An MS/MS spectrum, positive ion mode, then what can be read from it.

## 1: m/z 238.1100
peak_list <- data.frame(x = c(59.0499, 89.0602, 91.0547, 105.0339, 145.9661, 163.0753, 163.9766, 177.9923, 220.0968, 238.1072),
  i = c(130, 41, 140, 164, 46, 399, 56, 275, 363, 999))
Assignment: Low-mass fragments fit 91.0547 C7H7+, 89.0602 C4H9O2+, 59.0499 C3H7O+. Often a marker: 91.0547 (benzyl or tropylium); isomers are possible. Retention time: 25.1 min.

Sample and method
Organism or sample type: Aspergillus nidulans
Mass spectrometer: Q Exactive
Preparation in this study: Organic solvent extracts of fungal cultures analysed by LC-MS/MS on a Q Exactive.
Strain: FGSC A4
Genotype: wild type
Extract: organic solvent extract
Dataset: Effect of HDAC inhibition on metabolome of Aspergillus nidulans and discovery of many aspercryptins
